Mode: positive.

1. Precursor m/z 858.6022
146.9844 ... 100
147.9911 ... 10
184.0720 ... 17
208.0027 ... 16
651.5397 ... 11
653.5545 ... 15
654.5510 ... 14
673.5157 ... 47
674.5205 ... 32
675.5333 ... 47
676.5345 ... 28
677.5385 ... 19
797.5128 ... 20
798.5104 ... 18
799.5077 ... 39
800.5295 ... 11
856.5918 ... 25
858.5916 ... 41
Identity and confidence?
A weak lead: PC 40:5, C48H86NO8P, [M+Na]+. A better scan would help confirm this. Estimated probability 0.68. RT = 9.4 min.
Peaks: 800.5295 C44H76NNaO8P+ loss of C4H10; 146.9844 C4H4O4P+

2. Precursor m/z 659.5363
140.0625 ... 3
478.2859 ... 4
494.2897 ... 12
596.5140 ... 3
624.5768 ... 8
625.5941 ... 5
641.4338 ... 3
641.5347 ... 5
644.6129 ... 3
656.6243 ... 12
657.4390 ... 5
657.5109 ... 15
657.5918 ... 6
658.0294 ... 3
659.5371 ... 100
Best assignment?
Best ion formula, uncertain: C40H76KO4+. This ion alone may not settle the call. RT = 9.7 min

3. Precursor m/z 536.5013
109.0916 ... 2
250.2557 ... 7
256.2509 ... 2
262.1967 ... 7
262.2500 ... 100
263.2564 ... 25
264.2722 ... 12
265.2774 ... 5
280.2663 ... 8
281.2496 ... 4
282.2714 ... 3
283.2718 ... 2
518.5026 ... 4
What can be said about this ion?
The ion is C34H66NO3+. A better scan would help confirm this. Much of the strong signal is not assigned to this ion. RT = 9.0 min

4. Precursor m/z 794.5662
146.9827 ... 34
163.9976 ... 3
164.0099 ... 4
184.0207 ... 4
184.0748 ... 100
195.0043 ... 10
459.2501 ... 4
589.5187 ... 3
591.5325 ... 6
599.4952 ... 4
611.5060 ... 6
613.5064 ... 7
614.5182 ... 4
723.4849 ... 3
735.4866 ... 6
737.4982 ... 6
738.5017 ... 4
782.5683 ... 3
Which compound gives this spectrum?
C45H81NO8P+; most likely C45H80NO8P as [M+H]+. No structure assigned. Class: Glycerophospholipids. Estimated probability 0.83. RT = 9.5 min.
Peaks: 184.0748 C5H15NO4P+

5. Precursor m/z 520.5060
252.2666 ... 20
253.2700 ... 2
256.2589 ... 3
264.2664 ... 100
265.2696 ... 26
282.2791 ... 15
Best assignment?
The ion is C34H66NO2+. A better scan would help confirm this. RT = 9.4 min

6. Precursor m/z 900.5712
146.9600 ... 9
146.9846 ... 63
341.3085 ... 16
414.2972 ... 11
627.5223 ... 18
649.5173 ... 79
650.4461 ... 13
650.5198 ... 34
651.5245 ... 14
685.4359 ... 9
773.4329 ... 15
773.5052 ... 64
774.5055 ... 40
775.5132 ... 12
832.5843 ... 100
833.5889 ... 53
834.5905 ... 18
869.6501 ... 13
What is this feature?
Best ion formula, uncertain: C49H84NNaO10P+. This ion alone may not settle the call. Estimated probability 0.58. RT = 9.9 min.
Peaks: 341.3085 C21H41O3+; 146.9846 C4H4O4P+

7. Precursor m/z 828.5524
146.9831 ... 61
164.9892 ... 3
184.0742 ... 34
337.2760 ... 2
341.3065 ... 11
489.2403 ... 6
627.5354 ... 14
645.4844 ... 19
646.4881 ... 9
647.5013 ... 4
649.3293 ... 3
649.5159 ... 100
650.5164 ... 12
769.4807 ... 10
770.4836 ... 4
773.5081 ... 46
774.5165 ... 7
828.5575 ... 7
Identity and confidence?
Best ion formula, uncertain: C46H80NNaO8P+. Estimated probability 0.53. RT = 9.2 min.
Peaks: 828.5575 C46H80NNaO8P+ precursor; 773.5081 C43H75NaO8P+ loss of C3H5N; 769.4807 C43H71NaO8P+ loss of C3H9N; 341.3065 C21H41O3+; 146.9831 C2H5NaO4P+

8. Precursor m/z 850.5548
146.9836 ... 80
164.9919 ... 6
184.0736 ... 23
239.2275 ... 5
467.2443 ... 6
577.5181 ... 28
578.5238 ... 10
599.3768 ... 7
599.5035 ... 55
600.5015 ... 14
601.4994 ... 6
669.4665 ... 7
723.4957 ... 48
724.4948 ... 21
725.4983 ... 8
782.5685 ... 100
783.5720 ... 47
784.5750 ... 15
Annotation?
Best ion formula, uncertain: C45H82NNaO10P+. This ion alone may not settle the call. Estimated probability 0.71. RT = 9.2 min.
Peaks: 669.4665 C39H67NaO5P+; 164.9919 C2H7NaO5P+

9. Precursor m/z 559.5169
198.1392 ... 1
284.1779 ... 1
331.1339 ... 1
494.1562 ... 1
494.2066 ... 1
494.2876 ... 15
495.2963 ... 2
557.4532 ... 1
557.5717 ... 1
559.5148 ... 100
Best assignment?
Reads as inorganic or metal-containing ion. A better scan would help confirm this. Estimated probability 0.77. RT = 9.8 min

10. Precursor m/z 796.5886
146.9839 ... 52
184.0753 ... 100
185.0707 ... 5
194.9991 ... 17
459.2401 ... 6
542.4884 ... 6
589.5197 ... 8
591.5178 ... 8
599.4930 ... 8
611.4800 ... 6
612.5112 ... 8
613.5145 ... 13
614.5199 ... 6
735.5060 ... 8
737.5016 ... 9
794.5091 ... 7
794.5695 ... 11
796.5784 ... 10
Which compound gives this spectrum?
C45H83NO8P+; most likely C45H82NO8P as [M+H]+. No structure assigned. Class: Glycerophospholipids. Estimated probability 0.75. RT = 10.0 min.
Peaks: 612.5112 C36H71NO4P+; 611.4800 C36H68O5P+; 589.5197 C38H69O4+; 146.9839 C4H4O4P+

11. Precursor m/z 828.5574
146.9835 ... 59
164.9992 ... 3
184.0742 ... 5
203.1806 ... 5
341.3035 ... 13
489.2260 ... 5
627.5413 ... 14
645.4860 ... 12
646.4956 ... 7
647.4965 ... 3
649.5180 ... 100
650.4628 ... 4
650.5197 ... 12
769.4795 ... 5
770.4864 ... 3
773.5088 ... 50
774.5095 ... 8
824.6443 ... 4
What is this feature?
Best ion formula, uncertain: C46H80NNaO8P+. Estimated probability 0.53. RT = 10.0 min.
Peaks: 769.4795 C43H71NaO8P+ loss of C3H9N; 627.5413 C41H71O4+; 203.1806 C15H23+; 146.9835 C2H5NaO4P+

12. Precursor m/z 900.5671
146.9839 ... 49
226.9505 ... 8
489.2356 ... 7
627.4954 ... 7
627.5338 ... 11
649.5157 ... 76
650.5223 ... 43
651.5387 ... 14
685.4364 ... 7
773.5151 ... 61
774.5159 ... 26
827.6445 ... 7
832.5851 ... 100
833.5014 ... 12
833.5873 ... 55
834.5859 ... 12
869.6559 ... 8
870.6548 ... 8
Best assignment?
Best ion formula, uncertain: C49H84NNaO10P+. This ion alone may not settle the call. Estimated probability 0.54. RT = 9.9 min.
Peaks: 146.9839 C4H4O4P+

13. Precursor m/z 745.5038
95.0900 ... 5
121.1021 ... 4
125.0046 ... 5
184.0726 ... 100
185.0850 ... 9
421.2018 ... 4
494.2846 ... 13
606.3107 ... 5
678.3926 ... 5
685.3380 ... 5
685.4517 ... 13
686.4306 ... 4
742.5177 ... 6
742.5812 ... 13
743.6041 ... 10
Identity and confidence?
Best ion formula, uncertain: C39H74N2O9P+. A better scan would help confirm this. Estimated probability 0.74. RT = 9.9 min.
Peaks: 685.4517 C37H66O9P+ loss of C2H8N2; 421.2018 C19H34O8P+; 184.0726 C5H15NO4P+; 121.1021 C9H13+

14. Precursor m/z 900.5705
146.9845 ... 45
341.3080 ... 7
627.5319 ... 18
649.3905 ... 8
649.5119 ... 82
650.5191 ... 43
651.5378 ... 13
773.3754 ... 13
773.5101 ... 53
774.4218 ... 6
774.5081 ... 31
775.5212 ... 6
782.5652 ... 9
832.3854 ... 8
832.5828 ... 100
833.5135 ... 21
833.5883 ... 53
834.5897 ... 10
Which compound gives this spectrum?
Best ion formula, uncertain: C49H84NNaO10P+. This ion alone may not settle the call. Estimated probability 0.52. RT = 9.7 min.
Peaks: 341.3080 C21H41O3+; 146.9845 C4H4O4P+

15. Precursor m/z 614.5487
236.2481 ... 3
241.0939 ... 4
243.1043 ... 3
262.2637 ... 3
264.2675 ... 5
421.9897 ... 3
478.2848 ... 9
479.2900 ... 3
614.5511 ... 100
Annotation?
The ion is C38H73NNaO3+. This ion alone may not settle the call. RT = 10.0 min

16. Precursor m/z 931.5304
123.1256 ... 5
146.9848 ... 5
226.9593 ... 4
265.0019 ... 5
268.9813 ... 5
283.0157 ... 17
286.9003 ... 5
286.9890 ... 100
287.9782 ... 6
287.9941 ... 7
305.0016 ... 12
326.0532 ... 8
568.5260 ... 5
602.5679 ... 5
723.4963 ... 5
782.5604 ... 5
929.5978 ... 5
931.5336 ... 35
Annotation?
Best ion formula, uncertain: C49H81NaO13P+. RT = 10.2 min

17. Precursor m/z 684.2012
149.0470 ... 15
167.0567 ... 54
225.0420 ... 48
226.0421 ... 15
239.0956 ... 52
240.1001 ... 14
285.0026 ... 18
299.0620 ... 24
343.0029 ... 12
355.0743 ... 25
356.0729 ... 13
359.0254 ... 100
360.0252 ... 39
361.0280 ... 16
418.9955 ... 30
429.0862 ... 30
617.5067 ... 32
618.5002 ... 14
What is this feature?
Reads as siloxane background ion. Estimated probability 0.95. RT = 10.3 min

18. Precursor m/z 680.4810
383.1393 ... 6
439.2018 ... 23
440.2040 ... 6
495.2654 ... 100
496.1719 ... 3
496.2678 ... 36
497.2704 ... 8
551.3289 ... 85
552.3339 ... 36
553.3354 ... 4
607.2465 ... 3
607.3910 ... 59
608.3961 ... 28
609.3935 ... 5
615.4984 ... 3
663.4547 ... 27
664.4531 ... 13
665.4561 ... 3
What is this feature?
Best ion formula, uncertain: C42H67NO4P+. Class: Organic phosphoric acids and derivatives. Estimated probability 0.86. RT = 9.8 min.
Peaks: 664.4531 C41H63NO4P+ loss of CH4; 663.4547 C42H64O4P+ loss of NH3; 607.3910 C38H56O4P+ loss of C4H11N; 551.3289 C34H48O4P+; 495.2654 C30H40O4P+; 439.2018 C26H32O4P+; 383.1393 C22H24O4P+

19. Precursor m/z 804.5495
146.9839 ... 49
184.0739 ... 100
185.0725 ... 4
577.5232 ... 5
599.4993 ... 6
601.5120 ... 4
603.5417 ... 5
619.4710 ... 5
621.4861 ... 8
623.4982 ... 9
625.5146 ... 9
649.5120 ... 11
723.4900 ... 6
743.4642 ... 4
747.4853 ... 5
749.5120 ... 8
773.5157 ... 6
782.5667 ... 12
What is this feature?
A weak lead: PC 38:6;O, C46H80NO9P, [M+H-H2O]+. A better scan would help confirm this. Estimated probability 0.61. RT = 9.0 min.
Peaks: 773.5157 C45H74O8P+ loss of CH5N; 749.5120 C43H74O8P+ loss of C3H5N; 577.5232 C37H69O4+; 184.0739 C5H15NO4P+; 146.9839 C4H4O4P+

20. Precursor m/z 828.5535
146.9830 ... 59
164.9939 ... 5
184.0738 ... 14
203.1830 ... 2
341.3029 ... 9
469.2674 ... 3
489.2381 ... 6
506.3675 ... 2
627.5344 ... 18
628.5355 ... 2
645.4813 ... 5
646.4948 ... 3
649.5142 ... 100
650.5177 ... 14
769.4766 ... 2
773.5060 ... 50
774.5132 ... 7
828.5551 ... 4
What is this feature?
Best ion formula, uncertain: C46H80NNaO8P+. Estimated probability 0.53. RT = 9.1 min.
Peaks: 828.5551 C46H80NNaO8P+ precursor; 164.9939 C2H7NaO5P+; 146.9830 C2H5NaO4P+

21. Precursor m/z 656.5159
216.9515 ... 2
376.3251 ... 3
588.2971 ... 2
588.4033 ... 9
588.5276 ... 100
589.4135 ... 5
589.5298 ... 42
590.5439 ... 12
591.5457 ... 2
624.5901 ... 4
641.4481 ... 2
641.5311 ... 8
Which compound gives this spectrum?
Reads as inorganic or metal-containing ion. Estimated probability 0.80. RT = 9.9 min

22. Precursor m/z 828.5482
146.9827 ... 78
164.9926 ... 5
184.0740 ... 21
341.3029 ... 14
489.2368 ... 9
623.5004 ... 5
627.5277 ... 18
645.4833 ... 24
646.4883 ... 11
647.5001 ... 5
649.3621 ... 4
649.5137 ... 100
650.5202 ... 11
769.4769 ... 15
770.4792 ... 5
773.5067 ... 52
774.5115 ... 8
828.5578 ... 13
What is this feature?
Best ion formula, uncertain: C46H80NNaO8P+. Estimated probability 0.53. RT = 9.3 min.
Peaks: 828.5578 C46H80NNaO8P+ precursor; 773.5067 C43H75NaO8P+ loss of C3H5N; 769.4769 C43H71NaO8P+ loss of C3H9N; 164.9926 C2H7NaO5P+; 146.9827 C2H5NaO4P+

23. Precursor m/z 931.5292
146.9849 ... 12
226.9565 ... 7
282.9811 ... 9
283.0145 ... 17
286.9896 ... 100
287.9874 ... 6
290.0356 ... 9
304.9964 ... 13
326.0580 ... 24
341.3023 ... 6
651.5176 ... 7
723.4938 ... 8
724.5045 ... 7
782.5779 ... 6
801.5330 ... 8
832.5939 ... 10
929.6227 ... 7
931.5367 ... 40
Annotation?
Best ion formula, uncertain: C49H81NaO13P+. RT = 10.1 min

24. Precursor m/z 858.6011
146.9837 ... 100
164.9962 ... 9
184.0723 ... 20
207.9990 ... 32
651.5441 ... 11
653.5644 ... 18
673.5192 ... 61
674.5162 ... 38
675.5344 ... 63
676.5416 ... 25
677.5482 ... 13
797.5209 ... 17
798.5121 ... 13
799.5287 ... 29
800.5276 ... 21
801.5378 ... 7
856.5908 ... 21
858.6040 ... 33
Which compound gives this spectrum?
A weak lead: PC 40:5, C48H86NO8P, [M+Na]+. A better scan would help confirm this. Estimated probability 0.68. RT = 9.4 min.
Peaks: 858.6040 C48H86NNaO8P+ precursor; 801.5378 C45H79NaO8P+ loss of C3H7N; 800.5276 C44H76NNaO8P+ loss of C4H10; 799.5287 C45H77NaO8P+ loss of C3H9N; 207.9990 C3H8NNaO6P+

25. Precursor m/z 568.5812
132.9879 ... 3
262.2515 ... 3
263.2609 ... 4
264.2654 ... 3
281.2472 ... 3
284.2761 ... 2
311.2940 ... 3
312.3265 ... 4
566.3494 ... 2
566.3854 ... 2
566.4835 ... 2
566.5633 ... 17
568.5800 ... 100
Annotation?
Reads as inorganic or metal-containing ion. A better scan would help confirm this. Estimated probability 0.77. RT = 9.4 min

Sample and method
Source given for the study: animalia
Acquired on: maXis
Preparation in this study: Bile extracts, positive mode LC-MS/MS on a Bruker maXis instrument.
Method: positive mode LC-MS/MS, maXis
Material: bile
Study: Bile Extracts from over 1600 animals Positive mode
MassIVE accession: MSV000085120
